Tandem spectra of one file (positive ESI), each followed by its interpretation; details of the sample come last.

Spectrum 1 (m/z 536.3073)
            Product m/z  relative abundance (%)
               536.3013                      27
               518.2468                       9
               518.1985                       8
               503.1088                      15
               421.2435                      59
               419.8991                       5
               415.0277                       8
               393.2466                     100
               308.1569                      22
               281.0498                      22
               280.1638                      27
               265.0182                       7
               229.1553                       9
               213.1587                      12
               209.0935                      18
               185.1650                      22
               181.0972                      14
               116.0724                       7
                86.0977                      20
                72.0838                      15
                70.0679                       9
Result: Likely formula C26H41N5O7 ([M+H]+, ion C26H42N5O7+). Class: Polypeptides. Estimated probability 0.86. Retention time: 13.0 min.
Fragment ions: 86.0977 C5H12N+ | 181.0972 C9H13N2O2+ | 185.1650 C10H21N2O+ | 209.0935 C10H13N2O3+ | 229.1553 C11H21N2O3+ | 308.1569 C10H22N5O6+ | 421.2435 C21H33N4O5+
Chance of each structure for C26H41N5O7 [M+H]+: CCC(C)C(NC(=O)C(NC(=O)C1CCCN1C(=O)C1CCC(=O)N1)C(C)C)C(=O)N1CCCC1C(=O)O (in silico) (0.11) | not listed (0.89)

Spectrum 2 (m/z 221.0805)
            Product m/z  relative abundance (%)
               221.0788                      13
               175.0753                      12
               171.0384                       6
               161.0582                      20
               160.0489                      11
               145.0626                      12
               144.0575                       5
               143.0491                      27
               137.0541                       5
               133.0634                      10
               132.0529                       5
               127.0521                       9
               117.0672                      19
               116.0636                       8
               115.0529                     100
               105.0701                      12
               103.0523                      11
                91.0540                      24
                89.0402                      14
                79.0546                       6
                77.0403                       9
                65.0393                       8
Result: Neutral losses: CH2O2 to 175.0753. Fragments with one fitting formula: 105.0701 C8H9+, 91.0540 C7H7+, 79.0546 C6H7+, 65.0393 C5H5+. Often a marker: 91.0540 (benzyl or tropylium); isomers are possible. Retention time: 13.0 min.

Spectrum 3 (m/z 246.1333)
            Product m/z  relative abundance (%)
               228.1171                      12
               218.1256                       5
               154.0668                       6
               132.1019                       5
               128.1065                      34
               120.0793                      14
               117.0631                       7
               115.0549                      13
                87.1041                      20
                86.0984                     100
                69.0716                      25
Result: Tentative composition C11H20NO5+. The call may need more than this one scan. Some main peaks are unassigned, so the spectrum may be mixed. Retention time: 13.0 min.

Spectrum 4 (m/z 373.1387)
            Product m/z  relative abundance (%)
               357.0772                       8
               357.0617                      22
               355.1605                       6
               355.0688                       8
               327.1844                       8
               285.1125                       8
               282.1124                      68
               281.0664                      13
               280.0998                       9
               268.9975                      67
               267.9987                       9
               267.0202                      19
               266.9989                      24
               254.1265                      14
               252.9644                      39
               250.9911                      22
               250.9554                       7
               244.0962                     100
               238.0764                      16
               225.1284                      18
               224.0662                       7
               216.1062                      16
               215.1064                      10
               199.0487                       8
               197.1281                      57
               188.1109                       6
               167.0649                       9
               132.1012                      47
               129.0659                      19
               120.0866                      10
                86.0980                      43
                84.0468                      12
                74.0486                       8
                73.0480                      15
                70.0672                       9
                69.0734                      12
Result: Neutral losses: C5H7NO3 to 244.0962. Fragments with one fitting formula: 129.0659 C5H9N2O2+. Candidate ion formulas, none certain: C19H21N2O6+ (score 0.30, explains 42%). Retention time: 13.0 min.

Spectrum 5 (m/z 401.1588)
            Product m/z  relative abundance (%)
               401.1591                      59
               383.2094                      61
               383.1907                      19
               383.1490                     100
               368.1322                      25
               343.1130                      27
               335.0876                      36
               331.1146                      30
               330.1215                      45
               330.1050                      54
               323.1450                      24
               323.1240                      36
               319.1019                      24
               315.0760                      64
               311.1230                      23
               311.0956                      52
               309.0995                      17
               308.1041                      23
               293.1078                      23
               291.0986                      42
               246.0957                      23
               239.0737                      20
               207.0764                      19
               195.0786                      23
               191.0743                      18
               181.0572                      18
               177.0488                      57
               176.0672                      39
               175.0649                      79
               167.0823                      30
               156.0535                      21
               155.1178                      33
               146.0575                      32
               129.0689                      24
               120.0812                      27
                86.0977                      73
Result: Neutral losses: H2O to 383.1490. Fragments with one fitting formula: 120.0812 C8H10N+, 86.0977 C5H12N+. Often a marker: 120.0812 (phenylalanine immonium), 86.0977 (leucine or isoleucine immonium); isomers are possible. Retention time: 13.0 min.

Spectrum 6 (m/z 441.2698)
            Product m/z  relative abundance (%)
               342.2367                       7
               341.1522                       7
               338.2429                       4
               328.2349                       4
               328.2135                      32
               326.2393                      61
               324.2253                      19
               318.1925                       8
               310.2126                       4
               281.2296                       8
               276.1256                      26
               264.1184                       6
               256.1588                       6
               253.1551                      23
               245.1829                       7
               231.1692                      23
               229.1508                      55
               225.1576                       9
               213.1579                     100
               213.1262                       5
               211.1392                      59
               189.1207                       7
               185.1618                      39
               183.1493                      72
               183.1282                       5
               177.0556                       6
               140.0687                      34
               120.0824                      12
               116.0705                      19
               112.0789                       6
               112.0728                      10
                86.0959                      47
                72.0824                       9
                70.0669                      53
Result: Fragments with one fitting formula: 116.0705 C5H10NO2+, 86.0959 C5H12N+. Often a marker: 86.0959 (leucine or isoleucine immonium); isomers are possible. Retention time: 13.0 min.

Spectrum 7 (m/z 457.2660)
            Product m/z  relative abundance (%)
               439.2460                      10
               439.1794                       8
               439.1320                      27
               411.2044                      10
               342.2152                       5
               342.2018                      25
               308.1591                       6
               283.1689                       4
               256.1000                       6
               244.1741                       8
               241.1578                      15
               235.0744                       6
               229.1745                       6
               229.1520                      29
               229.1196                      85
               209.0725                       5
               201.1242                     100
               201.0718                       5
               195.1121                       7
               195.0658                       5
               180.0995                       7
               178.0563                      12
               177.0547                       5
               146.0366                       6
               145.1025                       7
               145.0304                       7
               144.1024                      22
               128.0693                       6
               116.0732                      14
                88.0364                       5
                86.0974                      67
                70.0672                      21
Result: Tentative composition C21H37N4O7+. Estimated probability 0.56. Retention time: 13.0 min.
Fragment ions: 86.0974 C5H12N+ | 144.1024 C7H14NO2+ | 145.1025 C11H13+ | 177.0547 C10H9O3+ | 195.1121 C10H15N2O2+ | 201.1242 C9H17N2O3+ | 209.0725 C13H9N2O+ | 229.1196 C10H17N2O4+ | 283.1689 C19H23O2+ | 342.2018 C16H28N3O5+

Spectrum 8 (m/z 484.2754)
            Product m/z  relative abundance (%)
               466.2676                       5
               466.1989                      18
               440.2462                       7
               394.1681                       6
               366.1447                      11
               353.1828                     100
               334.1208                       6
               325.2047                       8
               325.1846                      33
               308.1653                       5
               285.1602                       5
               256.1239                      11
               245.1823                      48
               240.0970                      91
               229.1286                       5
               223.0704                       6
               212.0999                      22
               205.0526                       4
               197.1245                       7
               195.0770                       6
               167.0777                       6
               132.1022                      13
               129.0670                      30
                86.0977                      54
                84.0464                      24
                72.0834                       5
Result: Likely formula C22H37N5O7 ([M+H]+, ion C22H38N5O7+). Class: Polypeptides. Estimated probability 0.88. Retention time: 13.0 min.
Fragment ions: 86.0977 C5H12N+ | 129.0670 C5H9N2O2+ | 132.1022 C6H14NO2+ | 195.0770 C9H11N2O3+ | 197.1245 C5H17N4O4+ | 229.1286 C9H17N4O3+ | 240.0970 C10H14N3O4+ | 256.1239 C6H18N5O6+ | 308.1653 C20H22NO2+ | 353.1828 C16H25N4O5+ | 366.1447 C17H22N2O7+• | 466.2676 C22H36N5O6+

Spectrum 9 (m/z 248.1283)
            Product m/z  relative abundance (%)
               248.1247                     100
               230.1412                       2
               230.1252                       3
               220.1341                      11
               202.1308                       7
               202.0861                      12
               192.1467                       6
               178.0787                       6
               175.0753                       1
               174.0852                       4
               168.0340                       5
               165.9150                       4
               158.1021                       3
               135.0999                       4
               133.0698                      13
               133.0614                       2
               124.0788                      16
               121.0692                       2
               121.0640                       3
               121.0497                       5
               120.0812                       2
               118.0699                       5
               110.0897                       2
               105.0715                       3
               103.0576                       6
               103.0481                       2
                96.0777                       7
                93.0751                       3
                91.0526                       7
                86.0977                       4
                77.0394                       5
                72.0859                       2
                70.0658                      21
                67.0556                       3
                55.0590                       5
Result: Neutral losses: CO to 220.1341, C2H6O to 202.0861. Fragments with one fitting formula: 120.0812 C8H10N+, 86.0977 C5H12N+, 77.0394 C6H5+, 70.0658 C4H8N+. Often a marker: 86.0977 (leucine or isoleucine immonium), 70.0658 (proline immonium); isomers are possible. Retention time: 13.0 min.

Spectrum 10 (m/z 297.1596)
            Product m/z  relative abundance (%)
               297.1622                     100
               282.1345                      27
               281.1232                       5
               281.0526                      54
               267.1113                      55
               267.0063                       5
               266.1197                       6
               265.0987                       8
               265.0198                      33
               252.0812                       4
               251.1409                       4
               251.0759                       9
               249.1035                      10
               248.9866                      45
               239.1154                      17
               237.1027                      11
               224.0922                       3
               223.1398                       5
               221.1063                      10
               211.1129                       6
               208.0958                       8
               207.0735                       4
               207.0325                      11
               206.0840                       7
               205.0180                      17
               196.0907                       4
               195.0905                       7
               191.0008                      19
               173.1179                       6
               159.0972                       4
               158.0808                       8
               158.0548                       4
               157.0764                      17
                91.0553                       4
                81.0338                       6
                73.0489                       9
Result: Neutral losses: CH5N to 266.1197. Fragments with one fitting formula: 157.0764 C10H9N2+, 91.0553 C7H7+. Retention time: 13.0 min.

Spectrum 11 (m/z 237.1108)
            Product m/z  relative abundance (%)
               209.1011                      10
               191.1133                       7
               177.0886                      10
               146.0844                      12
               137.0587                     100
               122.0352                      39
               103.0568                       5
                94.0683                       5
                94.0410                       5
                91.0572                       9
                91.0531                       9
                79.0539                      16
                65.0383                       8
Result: Tentative composition C13H17O4+. Another ion of the same compound would help confirm this. Retention time: 13.0 min.

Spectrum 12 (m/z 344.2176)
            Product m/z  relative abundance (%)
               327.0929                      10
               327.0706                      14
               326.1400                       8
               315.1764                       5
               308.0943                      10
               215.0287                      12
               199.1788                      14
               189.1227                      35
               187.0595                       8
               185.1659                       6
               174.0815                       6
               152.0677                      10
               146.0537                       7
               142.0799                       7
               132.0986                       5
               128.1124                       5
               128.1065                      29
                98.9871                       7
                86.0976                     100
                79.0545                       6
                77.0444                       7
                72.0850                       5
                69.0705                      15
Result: Likely formula C16H29N3O5 ([M+H]+, ion C16H30N3O5+). Estimated probability 0.78. Retention time: 13.0 min.
Fragment ions: 69.0705 C5H9+ | 79.0545 C6H7+ | 86.0976 C5H12N+ | 128.1065 C7H14NO+ | 152.0677 C3H10N3O4+ | 185.1659 C10H21N2O+ | 189.1227 C8H17N2O3+

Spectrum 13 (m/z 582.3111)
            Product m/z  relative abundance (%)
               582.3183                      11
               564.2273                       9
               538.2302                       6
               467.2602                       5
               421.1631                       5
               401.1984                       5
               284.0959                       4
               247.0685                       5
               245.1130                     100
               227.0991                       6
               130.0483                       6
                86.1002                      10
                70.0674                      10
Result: Likely formula C27H43N5O9 ([M+H]+, ion C27H44N5O9+). Class: Polypeptides. Estimated probability 0.87. Retention time: 13.0 min.
Fragment ions: 227.0991 C5H15N4O6+ | 245.1130 C10H17N2O5+ | 247.0685 C7H11N4O6+ | 401.1984 C23H29O6+ | 421.1631 C20H25N2O8+ | 582.3183 precursor

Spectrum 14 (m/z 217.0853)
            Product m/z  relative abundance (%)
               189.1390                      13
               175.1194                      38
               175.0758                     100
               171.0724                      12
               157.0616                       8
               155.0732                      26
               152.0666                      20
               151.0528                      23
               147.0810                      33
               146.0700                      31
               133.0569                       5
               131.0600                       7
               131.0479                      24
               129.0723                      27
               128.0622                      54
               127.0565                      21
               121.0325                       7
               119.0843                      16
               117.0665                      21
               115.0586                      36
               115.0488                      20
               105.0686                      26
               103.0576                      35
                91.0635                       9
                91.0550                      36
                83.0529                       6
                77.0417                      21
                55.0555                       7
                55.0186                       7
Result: The ion is C13H13O3+. Retention time: 13.0 min.

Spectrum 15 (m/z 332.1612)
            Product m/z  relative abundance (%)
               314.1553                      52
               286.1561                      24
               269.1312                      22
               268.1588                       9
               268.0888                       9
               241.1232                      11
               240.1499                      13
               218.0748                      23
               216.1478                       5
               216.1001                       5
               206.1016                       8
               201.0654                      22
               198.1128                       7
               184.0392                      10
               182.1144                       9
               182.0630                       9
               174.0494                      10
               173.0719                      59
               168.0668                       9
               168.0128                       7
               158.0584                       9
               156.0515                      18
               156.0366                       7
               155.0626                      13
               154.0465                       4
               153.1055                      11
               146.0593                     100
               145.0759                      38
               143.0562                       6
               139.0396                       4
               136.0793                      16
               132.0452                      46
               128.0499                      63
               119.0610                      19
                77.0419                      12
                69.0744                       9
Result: Likely formula C17H21N3O4 ([M+H]+, ion C17H22N3O4+). Estimated probability 0.82. Retention time: 13.0 min.
Fragment ions: 119.0610 C7H7N2+ | 128.0499 C9H6N+ | 132.0452 C8H6NO+ | 139.0396 C7H7O3+ | 145.0759 C9H9N2+ | 146.0593 C9H8NO+ | 168.0668 C8H10NO3+ | 173.0719 C10H9N2O+ | 182.1144 C5H16N3O4+ | 184.0392 C11H6NO2+ | 198.1128 C10H16NO3+ | 201.0654 C11H9N2O2+ | 240.1499 C15H18N3+ | 241.1232 C16H17O2+ | 286.1561 C16H20N3O2+

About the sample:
Source given for the study: vinegar
Acquired on: Agilent 5977B,  TripleTOF5600
Material: commercial vinegar
Dataset: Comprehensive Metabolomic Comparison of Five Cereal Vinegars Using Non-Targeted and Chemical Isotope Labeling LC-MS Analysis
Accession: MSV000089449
